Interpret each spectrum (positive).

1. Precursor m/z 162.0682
93.042	15
95.051	2
103.074	2
105.070	4
106.069	1
118.041	4
119.934	1
120.055	100	C6H6N3+
120.877	1
121.056	23
121.160	1
144.069	5
146.078	1
162.067	15	C8H8N3O+ precursor
Identity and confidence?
Likely formula C8H7N3O ([M+H]+, ion C8H8N3O+). This scan alone may not settle the call. (p = 0.81). tR 249 s.

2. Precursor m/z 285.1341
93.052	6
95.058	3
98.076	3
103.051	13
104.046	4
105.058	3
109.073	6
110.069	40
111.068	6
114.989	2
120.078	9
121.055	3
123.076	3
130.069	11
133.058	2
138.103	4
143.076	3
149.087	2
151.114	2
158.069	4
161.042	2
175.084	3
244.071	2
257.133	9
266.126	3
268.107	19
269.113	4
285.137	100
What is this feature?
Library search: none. Candidate ion formulas, none certain: C15H17N4O2+ (score 0.80, explains 62%). The first would be C15H16N4O2 as [M+H]+. Under C15H17N4O2+: fragment formulas: 268.107 C15H14N3O2+, 175.084 C10H11N2O+, 158.069 C9H8N3+, 138.103 C7H12N3+, 120.078 C3H10N3O2+, 110.069 C5H8N3+, 103.051 C3H7N2O2+. Losses from the precursor: NH3 to 268.107. tR 250 s.

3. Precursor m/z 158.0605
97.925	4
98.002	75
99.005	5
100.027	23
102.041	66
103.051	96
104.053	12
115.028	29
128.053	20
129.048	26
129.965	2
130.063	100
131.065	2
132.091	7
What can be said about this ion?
Ion formula probably C10H8NO+. Another ion of the same compound would help confirm this. Some main peaks are unassigned, so the spectrum may be mixed. tR 251 s.

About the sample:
Sample origin: Bacteria (unidentified marine isolate)
Acquired on: micrOTOF-Q II
Study design: Marine bacteria isolates were grown in A1 liquid medium and extracted with ethyl acetate for molecular networking. Isolates are annotated with insecticidal and cytotoxic activity and origin.
Medium: A1 liquid medium
Material: bacterial culture extract
Insecticidal activity class: C
Method: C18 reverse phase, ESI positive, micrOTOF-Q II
Extract: ethyl acetate
Title: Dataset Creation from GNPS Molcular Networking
Keywords: Marine, Bacteria
Repository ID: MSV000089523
